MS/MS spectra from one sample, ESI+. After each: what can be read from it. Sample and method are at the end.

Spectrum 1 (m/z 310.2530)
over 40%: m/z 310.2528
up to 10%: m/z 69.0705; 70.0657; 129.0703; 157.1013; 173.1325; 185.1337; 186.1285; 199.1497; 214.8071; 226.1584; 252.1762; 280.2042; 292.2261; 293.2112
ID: Peaks explained: 173.1325 C13H17+, 157.1013 C12H13+, 70.0657 C4H8N+. Best ion formula, uncertain: C22H32N+. Confidence 0.76.
Structure candidates for C22H31N [M+H]+, most likely first: C=C(C)CCC(=C)N=C(C)Cc1ccc(C)c(C(=C)C)c1CC: 0.10 | C=C(C(C)=C(C)C1=CCC(N)C=C1C)C1C(C)=CC(C)=CC1C: 0.06 | other: 0.84

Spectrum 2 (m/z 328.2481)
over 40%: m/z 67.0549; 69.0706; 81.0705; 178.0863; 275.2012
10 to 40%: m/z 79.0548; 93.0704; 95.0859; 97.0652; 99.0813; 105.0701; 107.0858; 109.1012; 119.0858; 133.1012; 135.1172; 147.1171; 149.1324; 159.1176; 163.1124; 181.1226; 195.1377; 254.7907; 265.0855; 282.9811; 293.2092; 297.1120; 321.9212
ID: Assigned ions: 275.2012 C18H27O2+, 178.0863 C10H12NO2+, 81.0705 C6H9+, 67.0549 C5H7+. Best ion formula, uncertain: C18H34NO4+. Confidence 0.88.

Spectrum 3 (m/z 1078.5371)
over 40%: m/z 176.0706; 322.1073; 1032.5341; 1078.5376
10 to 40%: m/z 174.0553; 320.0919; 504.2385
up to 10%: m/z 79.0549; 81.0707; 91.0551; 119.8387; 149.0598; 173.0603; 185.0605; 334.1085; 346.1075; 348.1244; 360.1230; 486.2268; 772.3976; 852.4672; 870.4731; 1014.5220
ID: Losses from the precursor: CH2O2 to 1032.5341. Fragments with one fitting formula: 79.0549 C6H7+.
